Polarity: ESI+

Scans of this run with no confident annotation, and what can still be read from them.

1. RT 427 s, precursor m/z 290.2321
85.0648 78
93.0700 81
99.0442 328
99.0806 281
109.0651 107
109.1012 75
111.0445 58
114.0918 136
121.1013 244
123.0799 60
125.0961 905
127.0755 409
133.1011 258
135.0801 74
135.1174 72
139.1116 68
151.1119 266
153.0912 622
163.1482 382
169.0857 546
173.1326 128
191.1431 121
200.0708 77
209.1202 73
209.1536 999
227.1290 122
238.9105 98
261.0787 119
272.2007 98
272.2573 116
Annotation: Ion formula probably C15H32NO4+. Estimated probability 0.74.
Fragment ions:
  m/z 85.0648 C5H9O+
  m/z 93.0700 C7H9+
  m/z 99.0442 C5H7O2+
  m/z 99.0806 C6H11O+
  m/z 109.0651 C7H9O+
  m/z 109.1012 C8H13+
  m/z 111.0445 C6H7O2+
  m/z 121.1013 C9H13+
  m/z 123.0799 C8H11O+
  m/z 125.0961 C8H13O+
  m/z 127.0755 C7H11O2+
  m/z 133.1011 C10H13+
  m/z 135.0801 C9H11O+
  m/z 135.1174 C10H15+
  m/z 139.1116 C9H15O+
  m/z 151.1119 C10H15O+
  m/z 153.0912 C9H13O2+
  m/z 163.1482 C12H19+
  m/z 173.1326 C13H17+
  m/z 191.1431 C13H19O+
  m/z 209.1536 C13H21O2+

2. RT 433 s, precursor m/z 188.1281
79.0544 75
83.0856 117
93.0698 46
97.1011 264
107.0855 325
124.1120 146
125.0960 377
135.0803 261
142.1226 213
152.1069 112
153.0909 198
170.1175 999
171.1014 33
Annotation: Tentatively 9-amino-9-oxononanoic acid, NC(=O)CCCCCCCC(=O)O (C9H17NO3, [M+H]+). Class: Fatty Acyls. Estimated probability 0.53.
Fragment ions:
  m/z 79.0544 C6H7+
  m/z 83.0856 C6H11+
  m/z 93.0698 C7H9+
  m/z 97.1011 C7H13+
  m/z 107.0855 C8H11+
  m/z 124.1120 C8H14N+
  m/z 125.0960 C8H13O+
  m/z 135.0803 C9H11O+
  m/z 142.1226 C8H16NO+
  m/z 152.1069 C9H14NO+
  m/z 153.0909 C9H13O2+
  m/z 170.1175 C9H16NO2+
Ranked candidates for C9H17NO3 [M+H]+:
  9-amino-9-oxononanoic acid, NC(=O)CCCCCCCC(=O)O 0.53
  8-amino-7-oxononanoic acid, CC(N)C(=O)CCCCCC(=O)O 0.07
  8-amino-2-methyl-8-oxooctanoic acid, CC(CCCCCC(N)=O)C(=O)O 0.05
  none of these 0.35

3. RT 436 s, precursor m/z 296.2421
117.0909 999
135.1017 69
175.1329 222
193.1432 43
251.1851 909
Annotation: Tentatively CCOCC(C)OCC(C)OCC(C)OCC(C)O (C14H30O5, [M+NH4]+). Class: Organooxygen compounds. This scan alone may not settle the call. Estimated probability 0.55.
Fragment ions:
  m/z 117.0909 C6H13O2+
  m/z 135.1017 C6H15O3+
  m/z 193.1432 C9H21O4+
  m/z 251.1851 C12H27O5+
Ranked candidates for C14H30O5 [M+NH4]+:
  CCOCC(C)OCC(C)OCC(C)OCC(C)O 0.55
  2-[2-[2-(2-ethoxypropoxy)propoxy]propoxy]propan-1-ol, CCOC(C)COC(C)COC(C)COC(C)CO 0.05
  none of these 0.40

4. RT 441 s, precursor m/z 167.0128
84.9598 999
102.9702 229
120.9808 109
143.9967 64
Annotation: Reads as inorganic or metal-containing ion. Estimated probability 0.80.

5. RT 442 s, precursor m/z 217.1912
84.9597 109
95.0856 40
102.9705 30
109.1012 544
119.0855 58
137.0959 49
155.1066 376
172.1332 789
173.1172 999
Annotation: Possibly a dimer of the ion at 109.1012. Precursor loses C2H7N to 172.1332. Fragments with one fitting formula: 109.1012 C8H13+. Formula: undetermined. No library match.

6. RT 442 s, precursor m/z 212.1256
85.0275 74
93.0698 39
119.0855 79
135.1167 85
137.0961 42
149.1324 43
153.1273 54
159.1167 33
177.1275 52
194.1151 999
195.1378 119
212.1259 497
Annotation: Ion formula probably C9H19NNaO3+. This scan alone may not settle the call. Estimated probability 0.72.
Fragment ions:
  m/z 85.0275 C4H5O2+
  m/z 119.0855 C9H11+
  m/z 137.0961 C9H13O+
  m/z 194.1151 C9H17NNaO2+
  m/z 212.1259 C9H19NNaO3+ precursor

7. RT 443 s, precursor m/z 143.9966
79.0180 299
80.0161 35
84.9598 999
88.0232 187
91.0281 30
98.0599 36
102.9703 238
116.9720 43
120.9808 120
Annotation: Reads as calcium adduct ion (CaC3H6NO3+). Estimated probability 0.58.

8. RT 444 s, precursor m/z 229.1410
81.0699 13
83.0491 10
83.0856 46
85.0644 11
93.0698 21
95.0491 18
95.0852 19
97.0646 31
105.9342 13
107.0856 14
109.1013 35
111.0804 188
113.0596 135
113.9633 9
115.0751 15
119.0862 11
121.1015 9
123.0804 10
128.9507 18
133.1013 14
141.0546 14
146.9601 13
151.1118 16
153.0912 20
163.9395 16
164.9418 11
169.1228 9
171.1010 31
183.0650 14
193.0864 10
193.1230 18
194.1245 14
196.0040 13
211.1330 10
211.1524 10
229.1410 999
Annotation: C10H22NaO4+; most likely C10H22O4 as [M+Na]+. No structure assigned. Class: Organooxygen compounds. Another ion of the same compound would help confirm this. Estimated probability 0.81.
Fragment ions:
  m/z 81.0699 C6H9+
  m/z 83.0491 C5H7O+
  m/z 83.0856 C6H11+
  m/z 85.0644 C5H9O+
  m/z 93.0698 C7H9+
  m/z 95.0491 C6H7O+
  m/z 95.0852 C7H11+
  m/z 97.0646 C6H9O+
  m/z 107.0856 C8H11+
  m/z 109.1013 C8H13+
  m/z 111.0804 C7H11O+
  m/z 113.0596 C6H9O2+
  m/z 115.0751 C6H11O2+
  m/z 119.0862 C9H11+
  m/z 121.1015 C9H13+
  m/z 123.0804 C8H11O+
  m/z 133.1013 C10H13+
  m/z 151.1118 C10H15O+
  m/z 169.1228 C10H17O2+
  m/z 229.1410 C10H22NaO4+ precursor

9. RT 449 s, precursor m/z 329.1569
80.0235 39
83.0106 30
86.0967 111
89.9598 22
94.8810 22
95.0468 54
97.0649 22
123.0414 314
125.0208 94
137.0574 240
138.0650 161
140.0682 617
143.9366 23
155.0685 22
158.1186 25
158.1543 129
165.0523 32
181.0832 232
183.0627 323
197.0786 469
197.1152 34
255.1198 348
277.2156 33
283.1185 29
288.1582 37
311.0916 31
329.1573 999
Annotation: Fragments with one fitting formula: 158.1543 C9H20NO+, 86.0967 C5H12N+, 80.0235 C3H2N3+. Possible markers: 86.0967 (leucine or isoleucine immonium). Formula: undetermined. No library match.

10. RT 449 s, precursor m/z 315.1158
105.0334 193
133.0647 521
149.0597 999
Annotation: Candidate ion formulas, none certain: C11H20N2NaO7+ (100% of fragment height). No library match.

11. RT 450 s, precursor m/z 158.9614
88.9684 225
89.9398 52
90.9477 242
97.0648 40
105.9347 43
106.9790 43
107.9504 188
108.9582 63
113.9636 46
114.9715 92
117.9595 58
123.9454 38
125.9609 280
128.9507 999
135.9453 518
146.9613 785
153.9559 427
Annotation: Reads as inorganic or metal-containing ion. Estimated probability 0.80.

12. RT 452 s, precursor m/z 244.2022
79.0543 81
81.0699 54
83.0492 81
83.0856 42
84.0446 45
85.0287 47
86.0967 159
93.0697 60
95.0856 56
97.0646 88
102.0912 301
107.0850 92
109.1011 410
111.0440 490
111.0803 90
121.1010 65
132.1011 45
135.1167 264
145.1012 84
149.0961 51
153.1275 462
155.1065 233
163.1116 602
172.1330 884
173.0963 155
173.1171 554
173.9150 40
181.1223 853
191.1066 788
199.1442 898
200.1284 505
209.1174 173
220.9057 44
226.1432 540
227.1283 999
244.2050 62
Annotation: Precursor loses C2H7N to 199.1442. Fragments with one fitting formula: 135.1167 C10H15+, 121.1010 C9H13+, 109.1011 C8H13+, 107.0850 C8H11+, 95.0856 C7H11+, 93.0697 C7H9+, 86.0967 C5H12N+, 81.0699 C6H9+, 79.0543 C6H7+. Possible markers: 86.0967 (leucine or isoleucine immonium). Formula: undetermined. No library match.

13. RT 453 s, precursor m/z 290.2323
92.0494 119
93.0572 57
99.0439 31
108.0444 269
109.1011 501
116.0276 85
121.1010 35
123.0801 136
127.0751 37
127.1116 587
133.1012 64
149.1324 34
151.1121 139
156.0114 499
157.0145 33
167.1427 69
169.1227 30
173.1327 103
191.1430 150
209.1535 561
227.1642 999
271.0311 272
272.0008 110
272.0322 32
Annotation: Ion formula probably C15H32NO4+. Estimated probability 0.85.
Fragment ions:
  m/z 109.1011 C8H13+
  m/z 123.0801 C8H11O+
  m/z 127.1116 C8H15O+
  m/z 133.1012 C10H13+
  m/z 151.1121 C10H15O+
  m/z 173.1327 C13H17+
  m/z 191.1430 C13H19O+
  m/z 209.1535 C13H21O2+
  m/z 227.1642 C13H23O3+

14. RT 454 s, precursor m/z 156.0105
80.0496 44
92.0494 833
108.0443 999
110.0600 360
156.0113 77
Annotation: Tentatively Sulfanilic acid, Nc1ccc(S(=O)(=O)O)cc1 (C6H7NO3S, [M+H-H2O]+). Class: Benzene and substituted derivatives. Estimated probability 0.55.
Fragment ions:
  m/z 80.0496 C5H6N+
  m/z 92.0494 C6H6N+
  m/z 108.0443 C6H6NO+
  m/z 156.0113 C6H6NO2S+ precursor
Ranked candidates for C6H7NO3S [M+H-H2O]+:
  Sulfanilic acid, Nc1ccc(S(=O)(=O)O)cc1 0.55
  none of these 0.45

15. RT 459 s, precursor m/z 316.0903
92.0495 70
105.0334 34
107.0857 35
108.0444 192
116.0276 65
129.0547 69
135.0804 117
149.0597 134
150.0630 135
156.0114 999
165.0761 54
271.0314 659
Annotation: Precursor loses C2H7N to 271.0314. Fragments with one fitting formula: 92.0495 C6H6N+. Candidate ion formulas, none certain: C13H13F3N3O3+ (91% of fragment height). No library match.

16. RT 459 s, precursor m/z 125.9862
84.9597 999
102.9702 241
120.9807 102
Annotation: Reads as calcium adduct ion (CaC3H4NO2+). Estimated probability 0.65.
